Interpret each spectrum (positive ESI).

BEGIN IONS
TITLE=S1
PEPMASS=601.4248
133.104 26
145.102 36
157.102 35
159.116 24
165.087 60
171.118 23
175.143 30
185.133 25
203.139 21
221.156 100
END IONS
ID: The ion is C40H57O4+. This scan alone may not settle the call. Confidence 0.91. Retention 177 s. Energy setting: 20.
Annotated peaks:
221.156: C14H21O2+
185.133: C14H17+
171.118: C13H15+
159.116: C12H15+
157.102: C12H13+
145.102: C11H13+

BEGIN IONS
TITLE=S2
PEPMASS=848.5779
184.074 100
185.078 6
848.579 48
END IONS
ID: Probably PC 40:7;O, C48H82NO9P, as [M+H]+. Confidence 0.90. Retention 173 s. Energy setting: 20.
Annotated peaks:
848.579: precursor
184.074: C5H15NO4P+

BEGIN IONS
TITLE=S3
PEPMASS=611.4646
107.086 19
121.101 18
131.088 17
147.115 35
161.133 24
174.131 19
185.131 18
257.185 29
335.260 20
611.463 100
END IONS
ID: Ion formula probably C39H63O5+. This scan alone may not settle the call. Retention 179 s. Energy setting: 20.

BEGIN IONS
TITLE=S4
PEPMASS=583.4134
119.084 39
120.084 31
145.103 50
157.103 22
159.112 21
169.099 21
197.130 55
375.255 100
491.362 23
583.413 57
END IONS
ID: Ion formula probably C40H55O3+. Some main peaks are unassigned, so the spectrum may be mixed. Retention 173 s. Energy setting: 20.

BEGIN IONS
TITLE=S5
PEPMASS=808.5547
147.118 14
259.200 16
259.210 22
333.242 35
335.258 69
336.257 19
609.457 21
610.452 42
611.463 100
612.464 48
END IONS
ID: Ion formula probably C45H79NO9P+. This scan alone may not settle the call. Confidence 0.71. Retention 179 s. Energy setting: 20.
Annotated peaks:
609.457: C39H61O5+
335.258: C21H35O3+
333.242: C21H33O3+
147.118: C11H15+

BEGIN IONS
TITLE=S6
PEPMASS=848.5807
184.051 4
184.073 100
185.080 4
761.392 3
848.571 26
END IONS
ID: Probably PC 40:7;O, C48H82NO9P, as [M+H]+. Confidence 0.90. Retention 177 s. Energy setting: 20.
Annotated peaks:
848.571: precursor
185.080: C9H13O4+
184.073: C5H15NO4P+

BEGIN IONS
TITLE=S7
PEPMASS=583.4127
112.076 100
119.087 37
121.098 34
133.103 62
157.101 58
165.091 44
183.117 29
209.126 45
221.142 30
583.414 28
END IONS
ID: Ion formula probably C40H55O3+. This scan alone may not settle the call. Retention 176 s. Energy setting: 20.

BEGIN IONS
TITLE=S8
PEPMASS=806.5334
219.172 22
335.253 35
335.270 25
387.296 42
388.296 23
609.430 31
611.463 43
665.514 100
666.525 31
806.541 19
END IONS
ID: Ion formula probably C45H77NO9P+. Confidence 0.83. Retention 177 s. Energy setting: 20.
Annotated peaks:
806.541: precursor
665.514: C43H69O5+
219.172: C15H23O+

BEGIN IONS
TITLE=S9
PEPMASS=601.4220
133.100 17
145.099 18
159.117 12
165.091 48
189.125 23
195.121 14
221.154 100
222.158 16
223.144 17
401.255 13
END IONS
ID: The ion is C40H57O4+. This scan alone may not settle the call. Confidence 0.97. Retention 172 s. Energy setting: 20.
Annotated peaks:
221.154: C14H21O2+
165.091: C10H13O2+
159.117: C12H15+
133.100: C10H13+

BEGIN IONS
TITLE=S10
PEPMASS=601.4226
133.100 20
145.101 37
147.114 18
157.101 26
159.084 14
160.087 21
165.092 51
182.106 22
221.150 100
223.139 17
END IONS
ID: The ion is C40H57O4+. This scan alone may not settle the call. Some main peaks are unassigned, so the spectrum may be mixed. Retention 178 s. Energy setting: 20.

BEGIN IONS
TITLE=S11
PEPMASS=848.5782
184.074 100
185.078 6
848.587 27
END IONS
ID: Probably PC 40:7;O, C48H82NO9P, as [M+H]+. Confidence 0.90. Retention 175 s. Energy setting: 20.

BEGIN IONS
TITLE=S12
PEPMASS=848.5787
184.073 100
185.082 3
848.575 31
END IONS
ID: Ion C48H83NO9P+, likely [M+H]+ of C48H82NO9P; structure open. Confidence 0.81. Retention 172 s. Energy setting: 20.
Annotated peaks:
848.575: precursor
184.073: C5H15NO4P+

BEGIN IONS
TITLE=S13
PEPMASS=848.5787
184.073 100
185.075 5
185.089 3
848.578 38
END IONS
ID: Probably PC 40:7;O, C48H82NO9P, as [M+H]+. Confidence 0.90. Retention 172 s. Energy setting: 20.
Annotated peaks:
848.578: precursor
184.073: C5H15NO4P+

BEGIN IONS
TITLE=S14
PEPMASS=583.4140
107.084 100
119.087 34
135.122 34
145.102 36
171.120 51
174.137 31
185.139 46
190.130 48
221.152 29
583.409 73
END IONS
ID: Ion formula probably C40H55O3+. This scan alone may not settle the call. Retention 175 s. Energy setting: 20.

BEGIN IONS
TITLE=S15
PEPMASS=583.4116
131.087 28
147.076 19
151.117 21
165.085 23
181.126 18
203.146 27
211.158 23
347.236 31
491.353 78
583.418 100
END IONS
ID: Ion formula probably C40H55O3+. This scan alone may not settle the call. Retention 170 s. Energy setting: 20.

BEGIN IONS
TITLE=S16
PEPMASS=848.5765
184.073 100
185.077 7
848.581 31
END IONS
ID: Probably PC 40:7;O, C48H82NO9P, as [M+H]+. Confidence 0.90. Retention 176 s. Energy setting: 20.
Annotated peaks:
848.581: precursor
184.073: C5H15NO4P+

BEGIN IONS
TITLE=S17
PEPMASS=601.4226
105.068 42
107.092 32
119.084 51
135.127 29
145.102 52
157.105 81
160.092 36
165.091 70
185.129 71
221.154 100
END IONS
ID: Ion formula probably C40H57O4+. Confidence 0.56. Retention 179 s. Energy setting: 20.
Annotated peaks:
221.154: C14H21O2+
165.091: C10H13O2+
145.102: C11H13+
119.084: C9H11+
105.068: C8H9+

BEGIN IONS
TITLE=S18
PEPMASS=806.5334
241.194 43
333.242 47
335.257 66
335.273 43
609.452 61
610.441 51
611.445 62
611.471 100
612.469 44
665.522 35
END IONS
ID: Ion formula probably C45H77NO9P+. This scan alone may not settle the call. Confidence 0.80. Retention 178 s. Energy setting: 20.
Annotated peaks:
335.257: C21H35O3+
333.242: C21H33O3+
241.194: C18H25+

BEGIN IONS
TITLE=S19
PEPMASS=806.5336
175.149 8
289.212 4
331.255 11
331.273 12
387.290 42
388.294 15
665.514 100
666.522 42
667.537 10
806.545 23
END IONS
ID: Ion C45H77NO9P+, likely [M+H]+ of C45H76NO9P; structure open. Confidence 0.75. Retention 174 s. Energy setting: 20.
Annotated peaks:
666.522: C39H73NO5P+
665.514: C43H69O5+
387.290: C25H39O3+
175.149: C13H19+

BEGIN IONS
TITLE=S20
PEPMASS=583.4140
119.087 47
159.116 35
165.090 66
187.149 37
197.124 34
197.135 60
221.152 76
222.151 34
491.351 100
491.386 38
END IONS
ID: Ion formula probably C40H55O3+. This scan alone may not settle the call. Retention 174 s. Energy setting: 20.

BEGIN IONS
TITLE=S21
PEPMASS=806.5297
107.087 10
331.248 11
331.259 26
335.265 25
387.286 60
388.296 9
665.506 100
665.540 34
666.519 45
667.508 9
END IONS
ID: Ion formula probably C45H77NO9P+. Confidence 0.78. Retention 176 s. Energy setting: 20.
Annotated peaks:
666.519: C39H73NO5P+
387.286: C25H39O3+
331.248: C18H35O5+
107.087: C8H11+

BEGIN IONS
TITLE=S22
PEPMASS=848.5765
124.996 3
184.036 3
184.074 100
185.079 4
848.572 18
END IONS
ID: Probably PC 40:7;O, C48H82NO9P, as [M+H]+. This scan alone may not settle the call. Confidence 0.84. Retention 176 s. Energy setting: 20.

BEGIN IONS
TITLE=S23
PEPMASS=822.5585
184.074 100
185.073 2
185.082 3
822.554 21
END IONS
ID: Probably PC 38:6;O, C46H80NO9P, as [M+H]+. Confidence 0.89. Retention 171 s. Energy setting: 20.

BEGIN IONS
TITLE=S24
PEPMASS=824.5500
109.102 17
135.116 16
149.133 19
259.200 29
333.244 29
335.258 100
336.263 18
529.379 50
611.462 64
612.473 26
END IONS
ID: Small ions: 109.102 C8H13+. Retention 179 s. Energy setting: 20.

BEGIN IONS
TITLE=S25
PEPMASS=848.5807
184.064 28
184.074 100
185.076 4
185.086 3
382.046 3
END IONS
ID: Probably PC 40:7;O, C48H82NO9P, as [M+H]+. This scan alone may not settle the call. Confidence 0.84. Retention 178 s. Energy setting: 20.

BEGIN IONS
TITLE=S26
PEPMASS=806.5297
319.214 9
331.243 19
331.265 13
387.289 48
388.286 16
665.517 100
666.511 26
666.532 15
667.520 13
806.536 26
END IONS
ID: Ion C45H77NO9P+, likely [M+H]+ of C45H76NO9P; structure open. Confidence 0.74. Retention 175 s. Energy setting: 20.
Annotated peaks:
806.536: precursor
665.517: C43H69O5+
388.286: C24H38NO3+
387.289: C25H39O3+
331.265: C22H35O2+

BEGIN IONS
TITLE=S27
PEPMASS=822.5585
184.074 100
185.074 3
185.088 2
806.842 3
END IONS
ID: Probably PC 38:6;O, C46H80NO9P, as [M+H]+. Confidence 0.88. Retention 171 s. Energy setting: 20.

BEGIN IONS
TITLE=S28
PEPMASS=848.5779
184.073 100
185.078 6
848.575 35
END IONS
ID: Probably PC 40:7;O, C48H82NO9P, as [M+H]+. Confidence 0.90. Retention 173 s. Energy setting: 20.
Annotated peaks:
848.575: precursor
184.073: C5H15NO4P+

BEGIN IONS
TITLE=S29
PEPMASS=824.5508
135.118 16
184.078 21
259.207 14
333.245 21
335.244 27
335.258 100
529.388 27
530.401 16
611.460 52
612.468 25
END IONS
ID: Small ions: 135.118 C10H15+. Retention 177 s. Energy setting: 20.

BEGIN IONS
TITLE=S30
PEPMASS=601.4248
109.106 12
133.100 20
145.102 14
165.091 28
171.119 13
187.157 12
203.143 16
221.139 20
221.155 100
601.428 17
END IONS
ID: Ion formula probably C40H57O4+. Confidence 0.68. Retention 177 s. Energy setting: 20.
Candidates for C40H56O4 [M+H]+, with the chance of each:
25% 9'-cis-neoxanthin, CC(C=C=C1C(C)(C)CC(O)CC1(C)O)=CC=CC(C)=CC=CC=C(C)C=CC=C(C)C=CC12OC1(C)CC(O)CC2(C)C
4% luteoxanthin, CC(C=CC=C(C)C=CC12OC1(C)CC(O)CC2(C)C)=CC=CC=C(C)C=CC=C(C)C1C=C2C(C)(C)CC(O)CC2(C)O1
71% something else
Annotated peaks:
601.428: precursor
221.155: C14H21O2+
203.143: C14H19O+
165.091: C10H13O2+
145.102: C11H13+
133.100: C10H13+

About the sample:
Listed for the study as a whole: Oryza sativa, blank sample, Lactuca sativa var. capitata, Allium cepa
MS platform: Waters Xevo G2 Q-Tof
Run details: cultivar: Panna; tissue: leaf, stem; growth med: soil (promix and vermiculite); organism: Cucumis melo var. cantalupo
Data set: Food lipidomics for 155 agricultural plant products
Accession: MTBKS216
